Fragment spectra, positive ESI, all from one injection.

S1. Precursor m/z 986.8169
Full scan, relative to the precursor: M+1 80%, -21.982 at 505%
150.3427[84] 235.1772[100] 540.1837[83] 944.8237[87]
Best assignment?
Tentative composition C64H108NO6+. A better scan would help confirm this. Elutes at 20.6 min. Collision energy 30.

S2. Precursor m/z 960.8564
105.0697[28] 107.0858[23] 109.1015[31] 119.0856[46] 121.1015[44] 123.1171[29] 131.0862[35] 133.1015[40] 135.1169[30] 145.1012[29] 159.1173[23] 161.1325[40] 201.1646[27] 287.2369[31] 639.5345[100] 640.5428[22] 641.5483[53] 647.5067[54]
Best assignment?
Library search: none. No confident formula. Fragments with one fitting formula: 161.1325 C12H17+, 145.1012 C11H13+, 135.1169 C10H15+, 119.0856 C9H11+, 109.1015 C8H13+, 105.0697 C8H9+. The spectrum may be mixed. Elutes at 20.6 min. Collision energy 30.

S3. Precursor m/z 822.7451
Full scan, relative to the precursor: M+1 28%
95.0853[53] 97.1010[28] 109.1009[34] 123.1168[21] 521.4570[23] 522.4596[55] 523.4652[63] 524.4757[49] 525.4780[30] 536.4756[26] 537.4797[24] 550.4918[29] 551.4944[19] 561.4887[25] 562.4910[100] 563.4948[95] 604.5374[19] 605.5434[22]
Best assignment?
Tentative composition C51H98NO6+. What was isolated is the M+2 isotope of that ion. Elutes at 20.7 min. Collision energy 30.

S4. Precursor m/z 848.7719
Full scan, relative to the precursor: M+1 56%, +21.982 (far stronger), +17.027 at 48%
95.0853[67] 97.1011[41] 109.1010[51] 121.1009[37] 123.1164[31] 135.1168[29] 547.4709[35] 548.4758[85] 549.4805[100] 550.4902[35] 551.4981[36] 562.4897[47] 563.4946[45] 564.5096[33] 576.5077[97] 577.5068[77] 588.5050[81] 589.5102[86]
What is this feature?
Tentative composition C53H102NO6+. A better scan would help confirm this. Elutes at 20.7 min. Collision energy 30.

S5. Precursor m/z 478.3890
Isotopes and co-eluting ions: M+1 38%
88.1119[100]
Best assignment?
Composition C29H52NO4+; not identified further. Elutes at 20.7 min. Collision energy 30.
Peak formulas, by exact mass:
  88.1119: C5H14N+

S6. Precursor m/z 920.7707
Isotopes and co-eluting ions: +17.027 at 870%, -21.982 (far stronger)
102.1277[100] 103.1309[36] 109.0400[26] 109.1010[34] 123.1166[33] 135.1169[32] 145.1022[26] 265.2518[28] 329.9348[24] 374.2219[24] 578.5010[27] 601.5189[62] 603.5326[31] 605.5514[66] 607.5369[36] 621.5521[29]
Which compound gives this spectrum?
Tentative composition C59H102NO6+. Elutes at 20.7 min. Collision energy 30.
Peak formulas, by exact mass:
  109.1010: C8H13+
  123.1166: C9H15+
  135.1169: C10H15+
  265.2518: C18H33O+
  601.5189: C39H69O4+
  603.5326: C39H71O4+
  605.5514: C42H71NO+•

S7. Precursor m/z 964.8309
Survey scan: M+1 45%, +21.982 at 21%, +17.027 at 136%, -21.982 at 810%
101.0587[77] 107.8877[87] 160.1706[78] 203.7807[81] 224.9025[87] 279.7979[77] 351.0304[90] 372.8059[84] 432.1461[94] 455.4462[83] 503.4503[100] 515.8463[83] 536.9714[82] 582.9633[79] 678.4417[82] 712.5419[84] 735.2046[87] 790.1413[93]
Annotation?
Tentative composition C62H110NO6+. A better scan would help confirm this. Some main peaks are unassigned, so the spectrum may be mixed. Elutes at 20.7 min. Collision energy 30.

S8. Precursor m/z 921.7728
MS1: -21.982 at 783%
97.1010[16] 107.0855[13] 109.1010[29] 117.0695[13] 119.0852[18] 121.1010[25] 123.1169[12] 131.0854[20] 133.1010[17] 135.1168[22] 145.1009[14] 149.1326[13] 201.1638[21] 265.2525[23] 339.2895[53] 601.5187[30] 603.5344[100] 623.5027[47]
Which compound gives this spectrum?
Tentative composition C59H102NO6+. Elutes at 20.7 min. Collision energy 30.

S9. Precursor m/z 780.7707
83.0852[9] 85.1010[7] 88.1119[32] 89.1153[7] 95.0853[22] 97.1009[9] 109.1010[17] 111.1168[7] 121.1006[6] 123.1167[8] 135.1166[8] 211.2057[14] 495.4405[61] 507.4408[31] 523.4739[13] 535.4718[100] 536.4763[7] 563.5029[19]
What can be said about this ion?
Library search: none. No confident formula. Fragments with one fitting formula: 135.1166 C10H15+, 123.1167 C9H15+, 121.1006 C9H13+, 111.1168 C8H15+, 109.1010 C8H13+, 97.1009 C7H13+, 95.0853 C7H11+, 88.1119 C5H14N+, 85.1010 C6H13+, 83.0852 C6H11+. The spectrum may be mixed. Elutes at 20.7 min. Collision energy 30.

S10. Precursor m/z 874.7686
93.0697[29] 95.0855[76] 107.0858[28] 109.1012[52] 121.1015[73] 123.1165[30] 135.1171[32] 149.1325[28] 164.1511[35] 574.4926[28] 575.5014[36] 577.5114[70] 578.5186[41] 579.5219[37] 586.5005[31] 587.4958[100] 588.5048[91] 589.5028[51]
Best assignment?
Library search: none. No confident formula. Fragments with one fitting formula: 149.1325 C11H17+, 135.1171 C10H15+, 123.1165 C9H15+, 109.1012 C8H13+, 95.0855 C7H11+, 93.0697 C7H9+. The spectrum may be mixed. Elutes at 20.7 min. Collision energy 30.

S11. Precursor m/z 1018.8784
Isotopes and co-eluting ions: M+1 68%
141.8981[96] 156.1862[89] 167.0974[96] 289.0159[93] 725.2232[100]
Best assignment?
Tentative composition C66H116NO6+. A better scan would help confirm this. Some main peaks are unassigned, so the spectrum may be mixed. Elutes at 20.7 min. Collision energy 30.

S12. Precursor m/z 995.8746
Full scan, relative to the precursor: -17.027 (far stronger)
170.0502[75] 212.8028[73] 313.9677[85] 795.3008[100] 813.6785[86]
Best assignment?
Tentative composition C63H115N2O6+. This ion alone may not settle the call. Some main peaks are unassigned, so the spectrum may be mixed. Elutes at 20.7 min. Collision energy 30.

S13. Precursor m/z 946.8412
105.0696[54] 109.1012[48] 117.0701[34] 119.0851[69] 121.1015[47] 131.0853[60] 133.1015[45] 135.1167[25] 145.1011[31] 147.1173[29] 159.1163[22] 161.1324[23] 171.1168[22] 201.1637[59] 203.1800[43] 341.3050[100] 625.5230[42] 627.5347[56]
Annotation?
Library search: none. No confident formula. Fragments with one fitting formula: 171.1168 C13H15+, 161.1324 C12H17+, 159.1163 C12H15+, 145.1011 C11H13+, 135.1167 C10H15+, 131.0853 C10H11+, 119.0851 C9H11+, 117.0701 C9H9+, 109.1012 C8H13+, 105.0696 C8H9+. The spectrum may be mixed. Elutes at 20.7 min. Collision energy 30.

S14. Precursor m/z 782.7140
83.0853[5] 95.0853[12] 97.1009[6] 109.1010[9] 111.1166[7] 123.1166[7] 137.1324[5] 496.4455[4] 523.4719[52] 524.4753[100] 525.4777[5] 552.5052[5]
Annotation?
Composition C48H94NO6+; not identified further. What was isolated is the M+2 isotope of that ion. Elutes at 20.7 min. Collision energy 30.

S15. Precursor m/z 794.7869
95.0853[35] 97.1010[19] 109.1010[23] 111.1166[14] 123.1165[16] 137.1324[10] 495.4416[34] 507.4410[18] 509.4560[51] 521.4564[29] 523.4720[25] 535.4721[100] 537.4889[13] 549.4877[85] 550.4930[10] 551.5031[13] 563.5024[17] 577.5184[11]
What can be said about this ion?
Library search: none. No confident formula. Fragments with one fitting formula: 137.1324 C10H17+, 123.1165 C9H15+, 111.1166 C8H15+, 109.1010 C8H13+, 97.1010 C7H13+, 95.0853 C7H11+. The spectrum may be mixed. Elutes at 20.7 min. Collision energy 30.

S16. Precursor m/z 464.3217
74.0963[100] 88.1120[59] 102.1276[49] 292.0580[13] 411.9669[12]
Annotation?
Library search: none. Ranked ion formulas (unconfirmed): C23H46NO8+ 0.64. Fragments with one fitting formula: 102.1276 C6H16N+, 88.1120 C5H14N+, 74.0963 C4H12N+. The spectrum may be mixed. Elutes at 20.7 min. Collision energy 30.

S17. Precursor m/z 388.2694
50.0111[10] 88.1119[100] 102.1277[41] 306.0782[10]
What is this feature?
Tentative composition C20H38NO6+. A better scan would help confirm this. Elutes at 20.7 min. Collision energy 30.
Peak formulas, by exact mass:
  88.1119: C5H14N+
  102.1277: C6H16N+

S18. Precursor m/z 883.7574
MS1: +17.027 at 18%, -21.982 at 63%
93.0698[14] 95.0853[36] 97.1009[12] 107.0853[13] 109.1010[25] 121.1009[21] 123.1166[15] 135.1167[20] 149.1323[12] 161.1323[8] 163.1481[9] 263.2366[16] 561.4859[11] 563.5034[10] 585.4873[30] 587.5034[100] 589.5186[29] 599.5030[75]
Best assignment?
Tentative composition C56H100NO6+. Elutes at 20.7 min. Collision energy 30.

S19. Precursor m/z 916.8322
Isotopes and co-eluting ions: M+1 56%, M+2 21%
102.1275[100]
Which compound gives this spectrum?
Tentative composition C58H110NO6+. Class: Glycerolipids. Elutes at 20.7 min. Collision energy 30.

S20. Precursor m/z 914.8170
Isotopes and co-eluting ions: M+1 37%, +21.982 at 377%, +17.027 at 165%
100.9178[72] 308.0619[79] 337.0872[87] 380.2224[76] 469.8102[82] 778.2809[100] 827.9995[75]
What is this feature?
Tentative composition C58H108NO6+. Elutes at 20.7 min. Collision energy 30.

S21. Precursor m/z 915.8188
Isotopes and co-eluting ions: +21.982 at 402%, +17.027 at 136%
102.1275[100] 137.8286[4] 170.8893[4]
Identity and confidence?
Tentative composition C58H108NO6+. Class: Glycerolipids. What was isolated is the M+1 isotope of that ion. Elutes at 20.7 min. Collision energy 30.

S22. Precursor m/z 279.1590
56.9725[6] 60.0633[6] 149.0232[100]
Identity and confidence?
C16H23O4+; most likely C16H22O4 as [M+H]+. No structure assigned. Elutes at 20.7 min. Collision energy 30.
Peak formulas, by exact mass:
  149.0232: C8H5O3+
Chance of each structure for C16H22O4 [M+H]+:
  Dibutyl phthalate, CCCCOC(=O)c1ccccc1C(=O)OCCCC, p=26%
  Diisobutyl phthalate, CC(C)COC(=O)c1ccccc1C(=O)OCC(C)C, p=7%
  Octyl hydrogen phthalate, CCCCCCCCOC(=O)c1ccccc1C(=O)O, p=6%
  2-Methyl butyl propyl phthalate, CCCOC(=O)c1ccccc1C(=O)OCC(C)CC, p=3%
  none of these, p=58%

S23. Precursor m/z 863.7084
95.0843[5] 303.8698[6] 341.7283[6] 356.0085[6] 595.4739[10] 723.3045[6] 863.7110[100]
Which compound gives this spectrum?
Tentative composition C54H96NaO6+. This ion alone may not settle the call. The spectrum may be mixed. Elutes at 20.7 min. Collision energy 30.

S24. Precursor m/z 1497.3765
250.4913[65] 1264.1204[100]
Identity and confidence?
Reads as siloxane background ion. A better scan would help confirm this. Elutes at 20.7 min. Collision energy 30.

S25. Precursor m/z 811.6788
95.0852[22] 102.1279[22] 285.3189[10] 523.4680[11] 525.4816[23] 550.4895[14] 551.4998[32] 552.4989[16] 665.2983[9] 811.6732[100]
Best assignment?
Tentative composition C50H92NaO6+. A better scan would help confirm this. The spectrum may be mixed. Elutes at 20.7 min. Collision energy 30.

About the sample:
MS platform: Thermo Orbitrap ID-X Tribrid
Run type: pooled QC
Method: positive mode lipidomics, C18
This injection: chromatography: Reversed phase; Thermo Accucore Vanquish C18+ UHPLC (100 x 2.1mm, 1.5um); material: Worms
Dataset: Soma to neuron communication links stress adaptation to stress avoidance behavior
